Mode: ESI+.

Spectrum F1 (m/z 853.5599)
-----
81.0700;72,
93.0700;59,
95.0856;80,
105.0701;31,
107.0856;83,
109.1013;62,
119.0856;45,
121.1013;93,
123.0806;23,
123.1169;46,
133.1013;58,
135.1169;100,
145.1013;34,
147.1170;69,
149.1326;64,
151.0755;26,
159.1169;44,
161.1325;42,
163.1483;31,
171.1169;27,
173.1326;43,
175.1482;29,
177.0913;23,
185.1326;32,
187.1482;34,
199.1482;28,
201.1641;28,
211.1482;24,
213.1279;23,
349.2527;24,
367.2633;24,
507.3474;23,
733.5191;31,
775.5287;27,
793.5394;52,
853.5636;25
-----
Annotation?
Ion formula probably C54H77O8+. Another ion of the same compound would help confirm this. Estimated probability 0.86. It comes off at 375 s.
Peak formulas, by exact mass: 853.5636 = precursor; 793.5394 = C52H73O6+ (loss of C2H4O2); 775.5287 = C52H71O5+ (loss of C2H6O3); 733.5191 = C50H69O4+; 507.3474 = C33H47O4+; 367.2633 = C25H35O2+; 349.2527 = C25H33O+; 213.1279 = C15H17O+; 211.1482 = C16H19+; 201.1641 = C15H21+; 199.1482 = C15H19+; 187.1482 = C14H19+; 185.1326 = C14H17+; 177.0913 = C11H13O2+; 175.1482 = C13H19+; 173.1326 = C13H17+; 171.1169 = C13H15+; 163.1483 = C12H19+; 161.1325 = C12H17+; 159.1169 = C12H15+; 151.0755 = C9H11O2+; 149.1326 = C11H17+; 147.1170 = C11H15+; 145.1013 = C11H13+; 135.1169 = C10H15+; 133.1013 = C10H13+; 123.1169 = C9H15+; 123.0806 = C8H11O+; 121.1013 = C9H13+; 119.0856 = C9H11+; 109.1013 = C8H13+; 107.0856 = C8H11+; 105.0701 = C8H9+; 95.0856 = C7H11+; 93.0700 = C7H9+; 81.0700 = C6H9+

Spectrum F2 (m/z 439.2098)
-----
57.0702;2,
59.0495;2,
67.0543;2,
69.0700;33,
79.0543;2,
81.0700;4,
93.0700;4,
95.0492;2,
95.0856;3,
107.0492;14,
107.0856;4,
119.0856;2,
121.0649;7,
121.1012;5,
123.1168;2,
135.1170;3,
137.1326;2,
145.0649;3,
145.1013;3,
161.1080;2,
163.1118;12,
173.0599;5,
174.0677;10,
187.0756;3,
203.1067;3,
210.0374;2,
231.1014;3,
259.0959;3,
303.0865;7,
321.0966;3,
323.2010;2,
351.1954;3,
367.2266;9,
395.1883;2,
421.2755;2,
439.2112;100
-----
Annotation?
Likely formula C26H30O6 ([M+H]+, ion C26H31O6+). Estimated probability 0.90. It comes off at 375 s.
Peak formulas, by exact mass: 439.2112 = precursor; 367.2266 = C24H31O3+ (loss of C2O3); 351.1954 = C23H27O3+ (loss of C3H4O3); 323.2010 = C22H27O2+; 303.0865 = C16H15O6+; 259.0959 = C15H15O4+; 231.1014 = C14H15O3+; 203.1067 = C13H15O2+; 187.0756 = C12H11O2+; 174.0677 = C11H10O2+•; 173.0599 = C11H9O2+; 163.1118 = C11H15O+; 145.1013 = C11H13+; 145.0649 = C10H9O+; 137.1326 = C10H17+; 135.1170 = C10H15+; 123.1168 = C9H15+; 121.1012 = C9H13+; 121.0649 = C8H9O+; 119.0856 = C9H11+; 107.0856 = C8H11+; 107.0492 = C7H7O+; 95.0856 = C7H11+; 95.0492 = C6H7O+; 93.0700 = C7H9+; 81.0700 = C6H9+; 79.0543 = C6H7+; 69.0700 = C5H9+; 67.0543 = C5H7+; 59.0495 = C3H7O+; 57.0702 = C4H9+
Chance of each structure for C26H30O6 [M+H]+: 0.10 CCC(C)C=CC=CC=CC(=O)C=C(O)C1=C2CC3=C(COC(C)C3)C(=O)C2(C)OC1=O (in silico); 0.90 other

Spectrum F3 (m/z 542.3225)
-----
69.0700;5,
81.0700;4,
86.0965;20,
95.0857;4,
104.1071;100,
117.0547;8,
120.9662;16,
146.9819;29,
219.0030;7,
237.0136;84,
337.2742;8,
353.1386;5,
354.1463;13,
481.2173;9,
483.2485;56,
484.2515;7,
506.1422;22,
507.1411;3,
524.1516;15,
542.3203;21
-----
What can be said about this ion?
Likely formula C26H50NO7P ([M+Na]+, ion C26H50NNaO7P+). Class: Glycerophospholipids. A better scan would help confirm this. Estimated probability 0.92. It comes off at 376 s.
Peak formulas, by exact mass: 542.3203 = precursor; 483.2485 = C23H41NaO7P+ (loss of C3H9N); 337.2742 = C21H37O3+; 237.0136 = C5H11NaO7P+; 219.0030 = C5H9NaO6P+; 146.9819 = C2H5NaO4P+; 117.0547 = C5H9O3+; 104.1071 = C5H14NO+; 86.0965 = C5H12N+; 81.0700 = C6H9+; 69.0700 = C5H9+

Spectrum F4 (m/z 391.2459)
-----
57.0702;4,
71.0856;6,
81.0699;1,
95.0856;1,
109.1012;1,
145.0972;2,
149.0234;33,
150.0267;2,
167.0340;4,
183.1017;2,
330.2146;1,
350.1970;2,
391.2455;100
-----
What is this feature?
Ion formula probably C21H36NaO5+. A better scan would help confirm this. Estimated probability 0.81. It comes off at 376 s.
Peak formulas, by exact mass: 391.2455 = precursor; 183.1017 = C10H15O3+; 167.0340 = C8H7O4+; 149.0234 = C8H5O3+; 109.1012 = C8H13+; 71.0856 = C5H11+; 57.0702 = C4H9+

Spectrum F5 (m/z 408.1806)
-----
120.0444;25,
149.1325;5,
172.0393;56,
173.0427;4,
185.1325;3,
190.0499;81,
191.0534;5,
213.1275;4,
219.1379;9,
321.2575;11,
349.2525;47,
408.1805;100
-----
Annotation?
Ion formula probably C24H26NO5+. Estimated probability 0.76. It comes off at 377 s.
Peak formulas, by exact mass: 408.1805 = precursor; 219.1379 = C14H19O2+; 213.1275 = C15H17O+; 190.0499 = C10H8NO3+; 185.1325 = C14H17+; 172.0393 = C10H6NO2+; 149.1325 = C11H17+; 120.0444 = C7H6NO+

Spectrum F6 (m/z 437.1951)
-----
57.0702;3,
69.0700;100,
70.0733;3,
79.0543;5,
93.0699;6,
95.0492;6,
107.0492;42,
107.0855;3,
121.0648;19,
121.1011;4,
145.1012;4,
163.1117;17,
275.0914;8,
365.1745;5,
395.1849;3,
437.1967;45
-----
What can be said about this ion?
Ion formula probably C26H29O6+. Estimated probability 0.56. It comes off at 377 s.
Peak formulas, by exact mass: 437.1967 = precursor; 365.1745 = C23H25O4+ (loss of C3H4O2); 275.0914 = C15H15O5+; 163.1117 = C11H15O+; 121.1011 = C9H13+; 121.0648 = C8H9O+; 107.0492 = C7H7O+; 95.0492 = C6H7O+; 93.0699 = C7H9+; 79.0543 = C6H7+; 69.0700 = C5H9+

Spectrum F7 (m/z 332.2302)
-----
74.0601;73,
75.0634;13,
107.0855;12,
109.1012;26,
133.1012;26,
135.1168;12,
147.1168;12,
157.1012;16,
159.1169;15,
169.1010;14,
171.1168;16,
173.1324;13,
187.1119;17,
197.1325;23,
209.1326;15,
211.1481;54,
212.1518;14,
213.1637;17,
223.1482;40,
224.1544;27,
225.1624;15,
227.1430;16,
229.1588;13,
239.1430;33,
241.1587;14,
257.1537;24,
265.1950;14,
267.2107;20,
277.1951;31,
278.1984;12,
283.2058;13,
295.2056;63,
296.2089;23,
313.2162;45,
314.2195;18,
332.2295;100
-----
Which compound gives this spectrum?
Composition C21H31O3+; not identified further. Class: Prenol lipids. What was isolated is the M+1 isotope of that ion. Estimated probability 0.98. It comes off at 377 s.

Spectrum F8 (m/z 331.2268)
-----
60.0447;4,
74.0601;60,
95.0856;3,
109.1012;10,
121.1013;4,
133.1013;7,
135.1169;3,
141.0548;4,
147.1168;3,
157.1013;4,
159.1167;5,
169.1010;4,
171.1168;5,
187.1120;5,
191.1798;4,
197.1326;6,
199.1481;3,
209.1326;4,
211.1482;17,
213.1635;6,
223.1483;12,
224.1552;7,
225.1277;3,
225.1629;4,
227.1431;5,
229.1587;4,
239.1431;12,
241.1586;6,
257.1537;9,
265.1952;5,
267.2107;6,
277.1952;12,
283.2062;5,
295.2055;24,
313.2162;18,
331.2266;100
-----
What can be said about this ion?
Composition C21H31O3+; not identified further. Estimated probability 0.93. It comes off at 377 s.
Peak formulas, by exact mass: 331.2266 = precursor; 313.2162 = C21H29O2+ (loss of H2O); 295.2055 = C21H27O+ (loss of 2 H2O); 283.2062 = C20H27O+ (loss of CH4O2); 277.1952 = C21H25+ (loss of 3 H2O); 267.2107 = C20H27+ (loss of CH2O2 + H2O); 265.1952 = C20H25+ (loss of CH6O3); 257.1537 = C17H21O2+ (loss of C4H10O); 241.1586 = C17H21O+ (loss of C4H10O2); 229.1587 = C16H21O+; 227.1431 = C16H19O+; 225.1629 = C17H21+; 224.1552 = C17H20+•; 213.1635 = C16H21+; 211.1482 = C16H19+; 199.1481 = C15H19+; 197.1326 = C15H17+; 191.1798 = C14H23+; 187.1120 = C13H15O+; 171.1168 = C13H15+; 169.1010 = C13H13+; 159.1167 = C12H15+; 157.1013 = C12H13+; 147.1168 = C11H15+; 141.0548 = C7H9O3+; 135.1169 = C10H15+; 133.1013 = C10H13+; 121.1013 = C9H13+; 109.1012 = C8H13+; 95.0856 = C7H11+
Chance of each structure for C21H30O3 [M+H]+: 0.13 Bezisterim, C#CC1(O)CCC2C3C(O)C=C4CC(O)CCC4(C)C3CCC21C; 0.07 CC=C(C)C1C(C)=CC2C(O)CCC(C)C2C1=CC=CCC(=O)O; 0.80 other

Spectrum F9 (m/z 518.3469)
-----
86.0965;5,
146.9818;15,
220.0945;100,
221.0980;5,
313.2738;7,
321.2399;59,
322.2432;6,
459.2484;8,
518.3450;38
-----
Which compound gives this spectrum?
Ion formula probably C28H49NNaO6+. Estimated probability 0.63. It comes off at 378 s.
Peak formulas, by exact mass: 518.3450 = precursor; 321.2399 = C18H34NaO3+; 313.2738 = C19H37O3+; 220.0945 = C10H15NNaO3+; 86.0965 = C5H12N+

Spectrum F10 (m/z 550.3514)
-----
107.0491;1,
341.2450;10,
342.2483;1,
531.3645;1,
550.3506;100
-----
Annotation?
Likely formula C32H49NO5 ([M+Na]+, ion C32H49NNaO5+). Another ion of the same compound would help confirm this. Estimated probability 0.85. It comes off at 379 s.
Peak formulas, by exact mass: 550.3506 = precursor; 341.2450 = C21H34NaO2+; 107.0491 = C7H7O+

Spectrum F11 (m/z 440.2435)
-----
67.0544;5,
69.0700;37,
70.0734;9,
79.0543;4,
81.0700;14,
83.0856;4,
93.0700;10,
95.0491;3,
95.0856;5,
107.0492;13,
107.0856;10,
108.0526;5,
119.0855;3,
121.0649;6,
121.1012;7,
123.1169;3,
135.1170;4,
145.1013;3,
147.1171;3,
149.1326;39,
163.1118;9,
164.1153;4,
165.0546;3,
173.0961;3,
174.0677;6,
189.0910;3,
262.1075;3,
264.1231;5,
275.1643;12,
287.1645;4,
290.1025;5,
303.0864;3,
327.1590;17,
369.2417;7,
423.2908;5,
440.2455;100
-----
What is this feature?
Ion formula probably C26H34NO5+. Another ion of the same compound would help confirm this. Estimated probability 0.77. It comes off at 379 s.
Peak formulas, by exact mass: 440.2455 = precursor; 369.2417 = C24H33O3+ (loss of C2HNO2); 327.1590 = C20H23O4+; 290.1025 = C15H16NO5+; 287.1645 = C18H23O3+; 275.1643 = C17H23O3+; 264.1231 = C14H18NO4+; 262.1075 = C14H16NO4+; 189.0910 = C12H13O2+; 174.0677 = C11H10O2+•; 173.0961 = C12H13O+; 165.0546 = C9H9O3+; 163.1118 = C11H15O+; 149.1326 = C11H17+; 147.1171 = C11H15+; 145.1013 = C11H13+; 135.1170 = C10H15+; 123.1169 = C9H15+; 121.1012 = C9H13+; 121.0649 = C8H9O+; 119.0855 = C9H11+; 107.0856 = C8H11+; 107.0492 = C7H7O+; 95.0856 = C7H11+; 95.0491 = C6H7O+; 93.0700 = C7H9+; 83.0856 = C6H11+; 81.0700 = C6H9+; 79.0543 = C6H7+; 69.0700 = C5H9+; 67.0544 = C5H7+

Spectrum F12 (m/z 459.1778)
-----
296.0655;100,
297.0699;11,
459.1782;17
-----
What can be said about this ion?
Likely formula C26H28O6 ([M+Na]+, ion C26H28NaO6+). Estimated probability 0.86. It comes off at 379 s.
Peak formulas, by exact mass: 459.1782 = precursor; 296.0655 = C15H13NaO5+•

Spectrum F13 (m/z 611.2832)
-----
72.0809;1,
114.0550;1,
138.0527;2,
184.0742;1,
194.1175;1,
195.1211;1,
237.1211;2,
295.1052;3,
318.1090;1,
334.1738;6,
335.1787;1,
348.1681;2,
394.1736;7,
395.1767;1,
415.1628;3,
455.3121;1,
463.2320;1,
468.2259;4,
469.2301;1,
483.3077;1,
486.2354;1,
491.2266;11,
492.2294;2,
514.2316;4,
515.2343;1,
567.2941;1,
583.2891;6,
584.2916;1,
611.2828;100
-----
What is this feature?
Ion formula probably C33H40N4NaO6+. Estimated probability 0.58. It comes off at 380 s.
Peak formulas, by exact mass: 611.2828 = precursor; 583.2891 = C32H40N4NaO5+ (loss of CO); 567.2941 = C32H40N4NaO4+ (loss of CO2); 514.2316 = C28H33N3NaO5+ (loss of C5H7NO); 491.2266 = C25H32N4NaO5+; 486.2354 = C27H33N3NaO4+; 468.2259 = C27H31N3NaO3+; 463.2320 = C24H32N4NaO4+; 394.1736 = C20H25N3NaO4+; 348.1681 = C19H23N3NaO2+; 334.1738 = C15H25N3NaO4+; 318.1090 = C15H16N3O5+; 295.1052 = C15H16N2NaO3+; 237.1211 = C10H18N2NaO3+; 195.1211 = C7H16N4NaO+; 194.1175 = C11H16NO2+; 184.0742 = C10H11NNaO+; 138.0527 = C5H9NNaO2+; 114.0550 = C5H8NO2+; 72.0809 = C4H10N+
Chance of each structure for C33H40N4O6 [M+Na]+: 0.13 CC(C)C1NC(=O)C2CCCN2C(=O)C(Cc2ccccc2)NC(=O)C(Cc2ccccc2)OC(=O)C2CCCN2C1=O (in silico); 0.87 other

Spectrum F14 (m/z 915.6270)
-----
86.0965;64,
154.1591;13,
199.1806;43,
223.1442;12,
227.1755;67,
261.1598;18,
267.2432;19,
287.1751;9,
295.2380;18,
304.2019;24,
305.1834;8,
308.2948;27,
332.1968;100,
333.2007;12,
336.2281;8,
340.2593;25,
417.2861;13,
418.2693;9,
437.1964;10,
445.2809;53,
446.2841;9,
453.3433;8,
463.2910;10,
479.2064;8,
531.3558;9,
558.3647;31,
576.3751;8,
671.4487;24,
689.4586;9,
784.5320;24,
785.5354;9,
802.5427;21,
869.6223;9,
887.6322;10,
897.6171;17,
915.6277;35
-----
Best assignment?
Likely formula C48H82N8O9 ([M+H]+, ion C48H83N8O9+). Estimated probability 0.75. It comes off at 382 s.
Peak formulas, by exact mass: 915.6277 = precursor; 897.6171 = C48H81N8O8+ (loss of H2O); 887.6322 = C47H83N8O8+ (loss of CO); 869.6223 = C47H81N8O7+ (loss of CH2O2); 802.5427 = C42H72N7O8+; 784.5320 = C42H70N7O7+; 671.4487 = C36H59N6O6+; 576.3751 = C30H50N5O6+; 418.2693 = C23H36N3O4+; 340.2593 = C18H34N3O3+; 336.2281 = C18H30N3O3+; 332.1968 = C18H26N3O3+; 308.2948 = C20H38NO+; 305.1834 = C13H21N8O+; 304.2019 = C17H26N3O2+; 295.2380 = C17H31N2O2+; 287.1751 = C17H23N2O2+; 267.2432 = C16H31N2O+; 261.1598 = C15H21N2O2+; 227.1755 = C12H23N2O2+; 223.1442 = C12H19N2O2+; 199.1806 = C11H23N2O+; 154.1591 = C10H20N+; 86.0965 = C5H12N+

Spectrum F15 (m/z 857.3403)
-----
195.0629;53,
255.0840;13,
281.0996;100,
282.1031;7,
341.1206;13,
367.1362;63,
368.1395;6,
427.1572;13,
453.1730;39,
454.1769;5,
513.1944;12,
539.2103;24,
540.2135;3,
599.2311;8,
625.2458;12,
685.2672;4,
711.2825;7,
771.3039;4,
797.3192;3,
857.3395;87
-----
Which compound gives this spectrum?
Likely formula C38H58O20 ([M+Na]+, ion C38H58NaO20+). Estimated probability 0.81. It comes off at 382 s.
Peak formulas, by exact mass: 857.3395 = precursor; 711.2825 = C32H48NaO16+; 685.2672 = C30H46NaO16+; 625.2458 = C28H42NaO14+; 599.2311 = C26H40NaO14+; 539.2103 = C24H36NaO12+; 513.1944 = C22H34NaO12+; 453.1730 = C20H30NaO10+; 427.1572 = C18H28NaO10+; 367.1362 = C16H24NaO8+; 341.1206 = C14H22NaO8+; 281.0996 = C12H18NaO6+; 255.0840 = C10H16NaO6+; 195.0629 = C8H12NaO4+
Chance of each structure for C38H58O20 [M+Na]+: 0.22 CC(=O)OC(C)CC(=O)OC(C)CC(=O)OC(C)CC(=O)OC(C)CC(=O)OC(C)CC(=O)OC(C)CC(=O)OC(C)CC(=O)OC(C)CC(=O)OC(C)CC(=O)O (in silico); 0.78 other

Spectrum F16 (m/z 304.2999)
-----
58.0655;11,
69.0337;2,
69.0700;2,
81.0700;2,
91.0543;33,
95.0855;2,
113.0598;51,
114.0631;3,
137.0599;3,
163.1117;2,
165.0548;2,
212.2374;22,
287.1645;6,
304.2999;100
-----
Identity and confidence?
Composition C21H38N+; not identified further. Class: Benzene and substituted derivatives. Estimated probability 1.00. It comes off at 383 s.
Peak formulas, by exact mass: 304.2999 = precursor; 212.2374 = C14H30N+ (loss of C7H8); 91.0543 = C7H7+; 81.0700 = C6H9+; 69.0700 = C5H9+; 58.0655 = C3H8N+

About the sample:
Acquired on: Q Exactive
Run type: pooled QC
Method: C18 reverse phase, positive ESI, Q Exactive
Title: Chemical and Genetic Fungal Diversity
Tags: LCMS, ALTERNARIA
